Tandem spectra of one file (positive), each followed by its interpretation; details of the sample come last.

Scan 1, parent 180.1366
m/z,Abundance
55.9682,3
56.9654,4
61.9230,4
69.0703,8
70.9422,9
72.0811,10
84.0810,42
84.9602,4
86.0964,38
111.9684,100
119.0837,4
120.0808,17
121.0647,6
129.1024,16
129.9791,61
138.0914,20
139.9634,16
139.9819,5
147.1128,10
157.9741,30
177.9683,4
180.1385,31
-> Fragments with one fitting formula: 120.0808 C8H10N+, 86.0964 C5H12N+, 84.0810 C5H10N+, 72.0811 C4H10N+, 69.0703 C5H9+. Commonly read as 120.0808 (phenylalanine immonium), 86.0964 (leucine or isoleucine immonium), 84.0810 (lysine or pipecolate immonium), though other structures fit. Elutes at 61 s.

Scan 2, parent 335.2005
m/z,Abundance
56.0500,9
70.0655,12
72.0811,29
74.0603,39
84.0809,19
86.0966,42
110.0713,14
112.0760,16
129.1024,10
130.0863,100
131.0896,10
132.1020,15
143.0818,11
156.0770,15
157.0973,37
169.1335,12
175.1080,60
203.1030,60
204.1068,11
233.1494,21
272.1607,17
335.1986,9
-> C14H28N3O6+; most likely C14H27N3O6 as [M+H]+. No structure assigned. What was isolated is the M+1 isotope of that ion. Elutes at 61 s.

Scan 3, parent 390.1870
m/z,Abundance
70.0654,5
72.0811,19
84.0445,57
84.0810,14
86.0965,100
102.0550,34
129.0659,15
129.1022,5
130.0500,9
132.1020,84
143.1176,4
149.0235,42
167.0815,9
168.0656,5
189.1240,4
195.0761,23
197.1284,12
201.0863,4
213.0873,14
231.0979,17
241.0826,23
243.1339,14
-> [M+H]+ of C16H27N3O8; a weak lead is Glu-Glu-Leu, CC(C)CC(NC(=O)C(CCC(=O)O)NC(=O)C(N)CCC(=O)O)C(=O)O or something close to it. Likely class: Polypeptides. Elutes at 62 s.
Candidates for C16H27N3O8 [M+H]+, with the chance of each: Glu-Glu-Leu, CC(C)CC(NC(=O)C(CCC(=O)O)NC(=O)C(N)CCC(=O)O)C(=O)O (0.34) | Glu-Glu-Ile, CCC(C)C(NC(=O)C(CCC(=O)O)NC(=O)C(N)CCC(=O)O)C(=O)O (0.10) | other (0.56)
Peak formulas, by exact mass: 243.1339 = C11H19N2O4+ (loss of C5H9NO4) | 241.0826 = C10H13N2O5+ (loss of C6H15NO3) | 231.0979 = C9H15N2O5+ (loss of C7H13NO3) | 213.0873 = C9H13N2O4+ (loss of C7H15NO4) | 201.0863 = C8H13N2O4+ (loss of C8H15NO4) | 197.1284 = C10H17N2O2+ (loss of C6H11NO6) | 195.0761 = C9H11N2O3+ (loss of C7H17NO5) | 189.1240 = C8H17N2O3+ | 168.0656 = C8H10NO3+ | 167.0815 = C8H11N2O2+ | 149.0235 = C8H5O3+ | 143.1176 = C7H15N2O+ | 132.1020 = C6H14NO2+ | 130.0500 = C5H8NO3+ | 129.1022 = C6H13N2O+ | 129.0659 = C5H9N2O2+ | 102.0550 = C4H8NO2+ | 86.0965 = C5H12N+ | 84.0810 = C5H10N+ | 84.0445 = C4H6NO+ | 72.0811 = C4H10N+ | 70.0654 = C4H8N+

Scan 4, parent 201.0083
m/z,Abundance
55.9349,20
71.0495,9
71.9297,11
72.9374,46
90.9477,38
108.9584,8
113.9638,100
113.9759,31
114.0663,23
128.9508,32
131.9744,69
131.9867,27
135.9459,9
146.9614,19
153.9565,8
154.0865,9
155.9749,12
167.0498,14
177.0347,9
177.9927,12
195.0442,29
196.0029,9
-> Reads as inorganic or metal-containing ion. Elutes at 63 s.

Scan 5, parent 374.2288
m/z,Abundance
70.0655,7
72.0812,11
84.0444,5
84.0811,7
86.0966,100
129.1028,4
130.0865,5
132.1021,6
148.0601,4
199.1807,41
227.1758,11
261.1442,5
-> [M+H]+ of C17H31N3O6; a weak lead is Ile-Ile-Glu, CCC(C)C(N)C(=O)NC(C(=O)NC(CCC(=O)O)C(=O)O)C(C)CC or something close to it. Elutes at 63 s.
Candidates for C17H31N3O6 [M+H]+, with the chance of each: Ile-Ile-Glu, CCC(C)C(N)C(=O)NC(C(=O)NC(CCC(=O)O)C(=O)O)C(C)CC (0.16) | Leu-Leu-Glu, CC(C)CC(N)C(=O)NC(CC(C)C)C(=O)NC(CCC(=O)O)C(=O)O (0.10) | Ile-Leu-Glu, CCC(C)C(N)C(=O)NC(CC(C)C)C(=O)NC(CCC(=O)O)C(=O)O (0.07) | Leu-Ile-Glu, CCC(C)C(NC(=O)C(N)CC(C)C)C(=O)NC(CCC(=O)O)C(=O)O (0.05) | other (0.62)
Peak formulas, by exact mass: 261.1442 = C11H21N2O5+ (loss of C6H11NO) | 227.1758 = C12H23N2O2+ (loss of C5H9NO4) | 199.1807 = C11H23N2O+ (loss of C6H9NO5) | 148.0601 = C5H10NO4+ | 132.1021 = C6H14NO2+ | 130.0865 = C6H12NO2+ | 129.1028 = C6H13N2O+ | 86.0966 = C5H12N+ | 84.0811 = C5H10N+ | 84.0444 = C4H6NO+ | 72.0812 = C4H10N+ | 70.0655 = C4H8N+

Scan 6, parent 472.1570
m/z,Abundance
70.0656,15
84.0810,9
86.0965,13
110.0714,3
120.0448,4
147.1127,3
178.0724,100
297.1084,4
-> [M+H]+ of C20H21N7O7; best candidate, uncertain: 10-Formyldihydrofolate, Nc1nc2c(c(=O)[nH]1)N=C(CN(C=O)c1ccc(C(=O)NC(CCC(=O)O)C(=O)O)cc1)CN2. Likely class: Carboxylic acids and derivatives. Elutes at 63 s.
Candidates for C20H21N7O7 [M+H]+, with the chance of each: 10-Formyldihydrofolate, Nc1nc2c(c(=O)[nH]1)N=C(CN(C=O)c1ccc(C(=O)NC(CCC(=O)O)C(=O)O)cc1)CN2 (0.68) | Nc1nc2c(c(=O)[nH]1)N=C(CNc1ccc(C(=O)NC(CCC(=O)OC=O)C(=O)O)cc1)CN2 (0.07) | Nc1nc2c(c(=O)[nH]1)N(C=O)C(CNc1ccc(C(=O)NC(CCC(=O)O)C(=O)O)cc1)C=N2 (0.05) | Nc1nc2c(c(=O)[nH]1)N=C(CNc1ccc(C(=O)N(C=O)C(CCC(=O)O)C(=O)O)cc1)CN2 (0.04) | other (0.16)
Peak formulas, by exact mass: 178.0724 = C7H8N5O+ | 120.0448 = C7H6NO+ | 86.0965 = C5H12N+ | 84.0810 = C5H10N+ | 70.0656 = C4H8N+

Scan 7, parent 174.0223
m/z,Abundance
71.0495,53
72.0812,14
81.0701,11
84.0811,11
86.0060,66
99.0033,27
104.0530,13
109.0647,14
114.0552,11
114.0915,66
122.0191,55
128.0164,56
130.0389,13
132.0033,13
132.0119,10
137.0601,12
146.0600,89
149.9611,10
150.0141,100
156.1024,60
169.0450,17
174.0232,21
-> Tentative composition C6H8NO3S+. This scan alone may not settle the call. Much of the strong signal is not assigned to this ion. Elutes at 64 s.

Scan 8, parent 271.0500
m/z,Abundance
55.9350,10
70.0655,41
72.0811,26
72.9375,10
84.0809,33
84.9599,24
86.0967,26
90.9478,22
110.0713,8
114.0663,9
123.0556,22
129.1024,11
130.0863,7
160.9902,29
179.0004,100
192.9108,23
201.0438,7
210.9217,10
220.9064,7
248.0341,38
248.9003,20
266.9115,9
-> Probably not a sample metabolite as such: iron adduct ion, FeC7H20N2O3Cl+. Elutes at 64 s.
